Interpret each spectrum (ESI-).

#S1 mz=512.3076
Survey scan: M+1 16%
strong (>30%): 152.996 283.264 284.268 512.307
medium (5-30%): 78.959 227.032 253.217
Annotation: Composition C24H48O9P-; not identified further. Likely class: Glycerophospholipids. The selected precursor is its M+1 isotope peak. It comes off at 10.5 min. CE 35.

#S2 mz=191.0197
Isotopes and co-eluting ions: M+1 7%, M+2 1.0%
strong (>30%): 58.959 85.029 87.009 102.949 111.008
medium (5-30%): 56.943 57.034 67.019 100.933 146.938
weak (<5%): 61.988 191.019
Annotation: [M-H]- of C6H8O7: Citric acid, O=C(O)CC(O)(CC(=O)O)C(=O)O. Likely class: Carboxylic acids and derivatives. It comes off at 1.5 min. CE 35.
Candidates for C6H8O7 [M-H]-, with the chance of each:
  0.95 Citric acid, O=C(O)CC(O)(CC(=O)O)C(=O)O
  0.05 not listed
Fragment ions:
  191.019: precursor
  111.008: C5H3O3-
  87.009: C3H3O3-
  85.029: C4H5O2-
  67.019: C4H3O-
  57.034: C3H5O-

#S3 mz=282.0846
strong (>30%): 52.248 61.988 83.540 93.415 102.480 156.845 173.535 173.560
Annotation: Composition C10H12N5O5-; not identified further. This scan alone may not settle the call. Much of the strong signal is not assigned to this ion. It comes off at 4.0 min. CE 35.

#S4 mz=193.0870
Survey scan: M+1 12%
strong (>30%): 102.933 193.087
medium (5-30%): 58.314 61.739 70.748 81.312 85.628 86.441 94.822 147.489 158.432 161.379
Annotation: Best ion formula, uncertain: C11H13O3-. This scan alone may not settle the call. It comes off at 9.3 min. CE 35.

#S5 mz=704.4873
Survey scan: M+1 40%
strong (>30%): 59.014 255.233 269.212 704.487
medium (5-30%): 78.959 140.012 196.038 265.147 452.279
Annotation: Tentatively the lipid PE 32:1;O (C37H72NO9P, [M-H]-). It comes off at 10.4 min. CE 35.
Fragment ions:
  704.487: precursor
  452.279: C21H43NO7P-
  269.212: C16H29O3-
  255.233: C16H31O2-
  196.038: C5H11NO5P-
  140.012: C2H7NO4P-
  78.959: O3P-
  59.014: C2H3O2-

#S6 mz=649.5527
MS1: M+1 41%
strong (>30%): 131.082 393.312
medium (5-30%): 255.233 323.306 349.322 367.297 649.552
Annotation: Tentatively CCCCCCCCC=CC(CCCCCCC(=O)NC(CCCN)C(=O)O)OC(=O)CCCCCCCCCCCCCCC or a related isomer (C39H74N2O5, [M-H]-). Likely class: Carboxylic acids and derivatives. It comes off at 11.8 min. CE 35.
Candidates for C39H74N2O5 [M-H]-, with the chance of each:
  0.39 CCCCCCCCC=CC(CCCCCCC(=O)NC(CCCN)C(=O)O)OC(=O)CCCCCCCCCCCCCCC
  0.61 not listed
Fragment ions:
  649.552: precursor
  393.312: C23H41N2O3-
  367.297: C21H39N2O3-
  349.322: C22H41N2O-
  323.306: C20H39N2O-
  255.233: C16H31O2-
  131.082: C5H11N2O2-

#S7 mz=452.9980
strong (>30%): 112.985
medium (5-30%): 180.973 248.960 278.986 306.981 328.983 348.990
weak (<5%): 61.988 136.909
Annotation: Reads as inorganic or metal-containing ion. The spectrum may be mixed. It comes off at 9.4 min. CE 35.

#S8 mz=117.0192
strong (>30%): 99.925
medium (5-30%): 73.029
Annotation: Likely formula C4H6O4 ([M-H]-, ion C4H5O4-). Much of the strong signal is not assigned to this ion. The spectrum may be mixed. It comes off at 1.5 min. CE 35.

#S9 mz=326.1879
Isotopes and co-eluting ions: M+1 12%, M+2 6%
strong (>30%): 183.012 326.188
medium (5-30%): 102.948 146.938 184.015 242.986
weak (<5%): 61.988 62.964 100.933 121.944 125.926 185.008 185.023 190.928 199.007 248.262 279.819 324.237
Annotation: Composition C18H29O3S-; not identified further. The selected precursor is its M+1 isotope peak. It comes off at 9.7 min. CE 35.

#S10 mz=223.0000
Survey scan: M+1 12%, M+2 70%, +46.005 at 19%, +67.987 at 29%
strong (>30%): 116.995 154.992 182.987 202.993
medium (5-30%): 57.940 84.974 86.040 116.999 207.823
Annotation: Best ion formula, uncertain: C6H2F7O-. This ion alone may not settle the call. It comes off at 8.7 min. CE 35.
Fragment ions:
  202.993: C6HF6O-
  154.992: C5F5-
  116.995: C5F3-

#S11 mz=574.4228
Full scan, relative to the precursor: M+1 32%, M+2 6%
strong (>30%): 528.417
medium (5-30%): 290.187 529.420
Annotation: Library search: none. Formula candidates: C33H56N3O5-, score 0.87. Under C33H56N3O5-: fragment formulas: 528.417 C32H54N3O3-, 290.187 C16H24N3O2-. Neutral losses: CH2O2 to 528.417. It comes off at 11.7 min. CE 35.

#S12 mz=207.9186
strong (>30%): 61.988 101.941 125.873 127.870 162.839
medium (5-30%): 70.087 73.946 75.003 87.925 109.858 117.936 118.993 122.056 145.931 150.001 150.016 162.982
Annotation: Reads as inorganic or metal-containing ion. The spectrum may be mixed. It comes off at 5.5 min. CE 35.

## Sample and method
Organism or sample type: Vibrio cholerae
Mass spectrometer: Thermo Fusion Orbitrap
Study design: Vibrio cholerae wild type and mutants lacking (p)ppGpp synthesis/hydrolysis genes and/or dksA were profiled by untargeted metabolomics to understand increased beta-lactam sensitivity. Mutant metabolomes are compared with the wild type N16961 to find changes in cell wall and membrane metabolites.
Strain: N16961 background
Method: rp neg
Genotype: wild type
Material: bacterial cells
Sample metadata: sample source: Bacterial origin
Dataset: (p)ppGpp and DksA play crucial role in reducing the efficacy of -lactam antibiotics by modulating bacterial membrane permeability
